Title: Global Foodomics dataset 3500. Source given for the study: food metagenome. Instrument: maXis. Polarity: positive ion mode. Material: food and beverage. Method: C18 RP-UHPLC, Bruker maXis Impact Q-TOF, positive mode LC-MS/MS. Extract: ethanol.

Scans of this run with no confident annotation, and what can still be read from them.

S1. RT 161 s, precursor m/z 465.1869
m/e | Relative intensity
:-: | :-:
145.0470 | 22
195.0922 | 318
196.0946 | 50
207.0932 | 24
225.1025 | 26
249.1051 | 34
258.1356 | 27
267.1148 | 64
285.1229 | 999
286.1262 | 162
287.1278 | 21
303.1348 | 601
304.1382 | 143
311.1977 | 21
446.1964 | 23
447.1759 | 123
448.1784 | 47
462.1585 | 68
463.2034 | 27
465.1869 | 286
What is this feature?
Likely formula C22H28N2O9 ([M+H]+, ion C22H29N2O9+).

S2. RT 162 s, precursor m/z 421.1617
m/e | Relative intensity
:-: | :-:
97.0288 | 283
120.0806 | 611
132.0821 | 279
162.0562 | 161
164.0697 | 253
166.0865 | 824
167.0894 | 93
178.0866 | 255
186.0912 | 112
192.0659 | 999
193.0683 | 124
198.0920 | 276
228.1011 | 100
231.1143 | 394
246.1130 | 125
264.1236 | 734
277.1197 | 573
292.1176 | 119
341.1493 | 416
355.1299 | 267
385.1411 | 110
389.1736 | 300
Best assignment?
Neutral losses: 2 H2O to 385.1411. By mass alone: 97.0288 C5H5O2+.

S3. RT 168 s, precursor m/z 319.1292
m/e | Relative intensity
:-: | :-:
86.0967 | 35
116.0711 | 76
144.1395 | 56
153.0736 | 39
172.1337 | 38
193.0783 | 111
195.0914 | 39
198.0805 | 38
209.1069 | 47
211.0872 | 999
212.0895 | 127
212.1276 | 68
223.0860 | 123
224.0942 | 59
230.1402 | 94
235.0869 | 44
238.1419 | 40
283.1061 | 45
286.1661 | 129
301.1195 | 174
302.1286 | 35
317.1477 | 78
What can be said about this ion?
Ranked ion formulas (unconfirmed): C16H19N2O5+ (35% of fragment height). If right, neutral C16H18N2O5, [M+H]+. Assuming C16H19N2O5+: peaks explained: 301.1195 C16H17N2O4+, 235.0869 C15H11N2O+, 211.0872 C13H11N2O+, 209.1069 C14H13N2+, 116.0711 C5H10NO2+. Neutral losses: H2O to 301.1195.

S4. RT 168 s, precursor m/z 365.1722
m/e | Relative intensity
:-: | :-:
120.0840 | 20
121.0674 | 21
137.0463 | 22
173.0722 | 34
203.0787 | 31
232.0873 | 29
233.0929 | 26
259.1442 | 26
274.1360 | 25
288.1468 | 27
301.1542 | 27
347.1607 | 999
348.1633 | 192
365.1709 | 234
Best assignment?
Ranked ion formulas (unconfirmed): C18H25N2O6+ (35% of fragment height). Neutral losses: H2O to 347.1607.

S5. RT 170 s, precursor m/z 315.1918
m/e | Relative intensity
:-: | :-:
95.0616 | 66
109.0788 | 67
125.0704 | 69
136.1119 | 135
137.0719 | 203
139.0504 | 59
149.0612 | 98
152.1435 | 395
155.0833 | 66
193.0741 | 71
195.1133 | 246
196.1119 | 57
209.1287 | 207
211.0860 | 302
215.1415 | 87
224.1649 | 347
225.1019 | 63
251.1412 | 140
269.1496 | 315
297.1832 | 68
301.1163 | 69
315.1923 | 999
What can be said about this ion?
Ranked ion formulas (unconfirmed): C15H27N2O5+ (40% of fragment height). If right, neutral C15H26N2O5, [M+H]+. Assuming C15H27N2O5+: main product ions: 269.1496 C13H21N2O4+, 224.1649 C13H22NO2+, 209.1287 C11H17N2O2+, 196.1119 C14H14N+, 195.1133 C10H15N2O2+, 152.1435 C10H18N+, 139.0504 C6H7N2O2+, 137.0719 C7H9N2O+, 136.1119 C9H14N+, 125.0704 C6H9N2O+, 95.0616 C5H7N2+. Neutral losses: C2H6O to 269.1496.

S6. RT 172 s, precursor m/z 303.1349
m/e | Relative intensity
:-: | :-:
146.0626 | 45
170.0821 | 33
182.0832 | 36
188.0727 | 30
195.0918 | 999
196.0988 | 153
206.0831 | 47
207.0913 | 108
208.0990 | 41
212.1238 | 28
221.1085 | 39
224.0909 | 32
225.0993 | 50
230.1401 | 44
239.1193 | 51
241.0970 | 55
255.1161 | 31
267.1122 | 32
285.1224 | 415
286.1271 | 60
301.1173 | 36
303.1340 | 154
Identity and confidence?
Likely formula C16H18N2O4 ([M+H]+, ion C16H19N2O4+). A better scan would help confirm this.
Assigned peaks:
  195.0918 C13H11N2+
  207.0913 C14H11N2+
  239.1193 C15H15N2O+
  241.0970 C14H13N2O2+
  303.1340 C16H19N2O4+ precursor

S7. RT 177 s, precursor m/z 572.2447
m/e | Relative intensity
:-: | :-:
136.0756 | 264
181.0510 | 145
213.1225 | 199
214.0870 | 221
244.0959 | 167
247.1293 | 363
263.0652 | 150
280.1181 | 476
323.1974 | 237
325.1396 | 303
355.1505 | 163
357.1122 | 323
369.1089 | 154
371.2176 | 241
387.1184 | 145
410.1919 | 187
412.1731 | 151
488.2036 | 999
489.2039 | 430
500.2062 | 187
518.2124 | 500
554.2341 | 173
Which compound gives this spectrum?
Neutral losses: H2O to 554.2341, 3 H2O to 518.2124, C6H10O5 to 410.1919. By mass alone: 136.0756 C8H10NO+. Possible markers: 136.0756 (tyrosine immonium).

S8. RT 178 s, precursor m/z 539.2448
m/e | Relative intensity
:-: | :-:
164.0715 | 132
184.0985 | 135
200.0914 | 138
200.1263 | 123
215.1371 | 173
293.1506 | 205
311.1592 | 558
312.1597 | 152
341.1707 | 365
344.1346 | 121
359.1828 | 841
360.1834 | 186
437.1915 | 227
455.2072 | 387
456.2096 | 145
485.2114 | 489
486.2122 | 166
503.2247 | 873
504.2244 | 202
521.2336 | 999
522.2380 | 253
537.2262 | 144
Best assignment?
Neutral losses: H2O to 521.2336, 2 H2O to 503.2247.

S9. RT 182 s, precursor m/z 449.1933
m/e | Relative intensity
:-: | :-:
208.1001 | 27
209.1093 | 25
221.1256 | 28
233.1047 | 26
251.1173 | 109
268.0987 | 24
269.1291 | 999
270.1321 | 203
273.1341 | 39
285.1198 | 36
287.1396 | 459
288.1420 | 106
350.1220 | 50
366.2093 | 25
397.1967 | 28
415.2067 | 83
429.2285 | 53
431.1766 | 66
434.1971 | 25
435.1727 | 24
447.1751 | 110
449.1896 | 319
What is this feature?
Likely formula C22H28N2O8 ([M+H]+, ion C22H29N2O8+).
Assigned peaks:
  269.1291 C16H17N2O2+
  287.1396 C16H19N2O3+
  449.1896 C22H29N2O8+ precursor

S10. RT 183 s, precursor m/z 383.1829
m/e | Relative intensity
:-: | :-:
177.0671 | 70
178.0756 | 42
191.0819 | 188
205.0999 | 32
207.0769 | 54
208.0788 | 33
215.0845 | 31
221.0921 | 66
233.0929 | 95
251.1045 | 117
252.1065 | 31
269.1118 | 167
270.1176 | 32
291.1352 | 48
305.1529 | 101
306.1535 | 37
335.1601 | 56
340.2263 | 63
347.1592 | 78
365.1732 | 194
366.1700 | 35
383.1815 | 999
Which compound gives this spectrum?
Likely formula C18H26N2O7 ([M+H]+, ion C18H27N2O7+).

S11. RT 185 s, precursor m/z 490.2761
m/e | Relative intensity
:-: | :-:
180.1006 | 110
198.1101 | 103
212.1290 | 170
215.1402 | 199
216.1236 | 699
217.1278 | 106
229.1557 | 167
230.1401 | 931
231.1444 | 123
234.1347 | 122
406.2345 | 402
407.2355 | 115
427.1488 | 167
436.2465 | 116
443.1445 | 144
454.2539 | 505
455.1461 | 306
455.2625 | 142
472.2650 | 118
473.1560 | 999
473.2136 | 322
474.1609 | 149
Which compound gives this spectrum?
Likely formula C22H39N3O9 ([M+H]+, ion C22H40N3O9+).

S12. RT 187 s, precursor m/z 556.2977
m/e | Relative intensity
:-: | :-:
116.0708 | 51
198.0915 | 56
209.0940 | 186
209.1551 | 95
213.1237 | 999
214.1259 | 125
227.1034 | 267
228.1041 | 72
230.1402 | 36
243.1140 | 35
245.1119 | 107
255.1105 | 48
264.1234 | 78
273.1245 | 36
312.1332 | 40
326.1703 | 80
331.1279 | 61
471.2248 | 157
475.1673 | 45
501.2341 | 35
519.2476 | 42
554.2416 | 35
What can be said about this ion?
Likely formula C25H41N5O9 ([M+H]+, ion C25H42N5O9+). A better scan would help confirm this.
Assigned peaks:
  116.0708 C5H10NO2+
  198.0915 C13H12NO+
  209.1551 C13H21O2+
  213.1237 C10H17N2O3+
  227.1034 C10H15N2O4+
  245.1119 C8H15N5O4+•
  264.1234 C14H18NO4+
  471.2248 C24H31N4O6+
Possible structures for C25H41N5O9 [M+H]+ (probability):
  CC(=O)NC(C(=O)NC(C(=O)NC(C(=O)N1CCCC1C(=O)N1CCCC1C(=O)O)C(C)C)C(C)O)C(C)O (in silico) (17%)
  not listed (83%)

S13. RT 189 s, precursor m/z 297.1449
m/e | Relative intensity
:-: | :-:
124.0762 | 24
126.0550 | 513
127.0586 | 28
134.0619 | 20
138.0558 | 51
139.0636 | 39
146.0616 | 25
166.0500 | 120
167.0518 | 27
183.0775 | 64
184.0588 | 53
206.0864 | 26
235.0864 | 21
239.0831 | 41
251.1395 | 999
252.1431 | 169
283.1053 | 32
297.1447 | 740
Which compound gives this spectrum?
Ion formula probably C14H21N2O5+.
Assigned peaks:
  126.0550 C6H8NO2+
  138.0558 C7H8NO2+
  166.0500 C8H8NO3+
  183.0775 C8H11N2O3+
  251.1395 C13H19N2O3+
  297.1447 C14H21N2O5+ precursor

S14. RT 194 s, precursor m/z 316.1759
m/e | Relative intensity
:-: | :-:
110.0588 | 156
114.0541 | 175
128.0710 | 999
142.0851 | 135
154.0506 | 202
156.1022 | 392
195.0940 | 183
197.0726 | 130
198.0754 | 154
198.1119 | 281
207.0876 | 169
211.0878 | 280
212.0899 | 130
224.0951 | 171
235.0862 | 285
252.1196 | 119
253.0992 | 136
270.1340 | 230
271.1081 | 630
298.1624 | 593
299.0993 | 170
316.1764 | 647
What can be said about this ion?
Neutral losses: C2H6O to 270.1340. By mass alone: 156.1022 C8H14NO2+, 154.0506 C7H8NO3+, 128.0710 C6H10NO2+.

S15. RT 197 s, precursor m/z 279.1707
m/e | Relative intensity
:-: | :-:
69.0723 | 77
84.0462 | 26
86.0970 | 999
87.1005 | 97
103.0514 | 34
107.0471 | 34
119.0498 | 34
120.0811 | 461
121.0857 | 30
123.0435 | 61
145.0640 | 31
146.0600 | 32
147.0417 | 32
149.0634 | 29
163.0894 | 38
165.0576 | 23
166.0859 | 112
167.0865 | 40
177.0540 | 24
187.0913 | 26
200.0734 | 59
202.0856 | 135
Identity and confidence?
Tentatively H-Leu-Phe-OH, CC(C)CC(N)C(=O)NC(Cc1ccccc1)C(=O)O or a related isomer (C15H22N2O3, [M+H]+). A better scan would help confirm this.
Assigned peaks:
  86.0970 C5H12N+
  120.0811 C8H10N+
  123.0435 C7H7O2+
  166.0859 C9H12NO2+
Possible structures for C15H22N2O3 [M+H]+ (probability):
  H-Leu-Phe-OH, CC(C)CC(N)C(=O)NC(Cc1ccccc1)C(=O)O (24%)
  H-Ile-Phe, CCC(C)C(N)C(=O)NC(Cc1ccccc1)C(=O)O (8%)
  not listed (68%)

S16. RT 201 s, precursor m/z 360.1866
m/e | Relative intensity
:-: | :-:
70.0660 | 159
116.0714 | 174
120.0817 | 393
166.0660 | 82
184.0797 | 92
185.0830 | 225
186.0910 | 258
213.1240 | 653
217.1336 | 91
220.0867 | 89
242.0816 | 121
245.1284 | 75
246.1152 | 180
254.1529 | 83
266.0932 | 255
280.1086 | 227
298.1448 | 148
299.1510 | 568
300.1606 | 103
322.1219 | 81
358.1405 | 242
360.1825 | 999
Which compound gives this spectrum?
By mass alone: 116.0714 C5H10NO2+.

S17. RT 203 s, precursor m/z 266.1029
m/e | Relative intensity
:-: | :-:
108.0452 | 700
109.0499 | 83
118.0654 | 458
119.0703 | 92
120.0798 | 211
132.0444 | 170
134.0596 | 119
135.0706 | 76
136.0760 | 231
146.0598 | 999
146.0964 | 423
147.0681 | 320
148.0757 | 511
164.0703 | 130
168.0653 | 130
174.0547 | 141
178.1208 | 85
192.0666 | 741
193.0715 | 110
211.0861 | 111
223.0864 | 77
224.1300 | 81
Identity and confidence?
Likely formula C13H15NO5 ([M+H]+, ion C13H16NO5+).
Assigned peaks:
  108.0452 C6H6NO+
  118.0654 C8H8N+
  132.0444 C8H6NO+
  134.0596 C8H8NO+
  136.0760 C8H10NO+
  146.0598 C9H8NO+
  146.0964 C10H12N+
  147.0681 C9H9NO+•
  148.0757 C9H10NO+
  164.0703 C9H10NO2+
  168.0653 C8H10NO3+
  174.0547 C10H8NO2+
  192.0666 C10H10NO3+

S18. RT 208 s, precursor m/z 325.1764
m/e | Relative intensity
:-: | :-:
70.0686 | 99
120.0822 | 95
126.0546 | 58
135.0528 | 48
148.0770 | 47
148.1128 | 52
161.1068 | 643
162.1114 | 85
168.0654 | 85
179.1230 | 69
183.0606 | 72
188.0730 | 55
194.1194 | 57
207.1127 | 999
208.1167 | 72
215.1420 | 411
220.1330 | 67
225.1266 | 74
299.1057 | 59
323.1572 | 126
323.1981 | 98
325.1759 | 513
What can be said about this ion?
Likely formula C16H24N2O5 ([M+H]+, ion C16H25N2O5+).

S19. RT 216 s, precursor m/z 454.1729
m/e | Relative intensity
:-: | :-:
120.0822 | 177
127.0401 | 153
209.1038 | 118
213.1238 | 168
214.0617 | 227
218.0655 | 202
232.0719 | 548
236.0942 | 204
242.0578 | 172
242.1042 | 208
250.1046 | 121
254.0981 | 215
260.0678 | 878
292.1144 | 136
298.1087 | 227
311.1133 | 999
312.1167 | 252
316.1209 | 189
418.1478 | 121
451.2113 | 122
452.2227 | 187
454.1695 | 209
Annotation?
No annotation.

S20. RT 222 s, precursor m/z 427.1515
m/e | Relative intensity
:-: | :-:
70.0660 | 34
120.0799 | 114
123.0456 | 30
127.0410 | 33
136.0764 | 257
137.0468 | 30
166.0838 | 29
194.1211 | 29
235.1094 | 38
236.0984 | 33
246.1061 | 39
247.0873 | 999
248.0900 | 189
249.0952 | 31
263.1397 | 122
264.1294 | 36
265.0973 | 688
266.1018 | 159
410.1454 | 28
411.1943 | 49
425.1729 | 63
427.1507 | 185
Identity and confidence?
Ion formula probably C22H23N2O7+. A better scan would help confirm this.
Assigned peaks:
  136.0764 C8H10NO+
  247.0873 C16H11N2O+
  263.1397 C14H19N2O3+
  265.0973 C16H13N2O2+
  427.1507 C22H23N2O7+ precursor

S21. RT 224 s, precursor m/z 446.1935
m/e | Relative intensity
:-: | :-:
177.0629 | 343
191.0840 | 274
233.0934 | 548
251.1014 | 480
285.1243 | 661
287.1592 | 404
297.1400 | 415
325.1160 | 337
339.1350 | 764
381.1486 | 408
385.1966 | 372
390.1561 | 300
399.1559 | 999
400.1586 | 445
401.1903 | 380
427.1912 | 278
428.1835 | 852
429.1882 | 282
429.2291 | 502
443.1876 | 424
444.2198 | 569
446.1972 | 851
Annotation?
Ranked ion formulas (unconfirmed): C22H28N3O7+ (44% of fragment height). Neutral losses: H2O to 428.1835.

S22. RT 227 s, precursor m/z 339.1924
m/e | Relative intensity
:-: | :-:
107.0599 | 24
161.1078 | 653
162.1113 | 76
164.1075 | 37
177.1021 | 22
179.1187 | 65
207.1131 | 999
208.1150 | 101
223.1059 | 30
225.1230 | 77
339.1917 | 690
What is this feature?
Ion formula probably C17H27N2O5+.
Assigned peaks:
  161.1078 C10H13N2+
  179.1187 C10H15N2O+
  207.1131 C11H15N2O2+
  339.1917 C17H27N2O5+ precursor
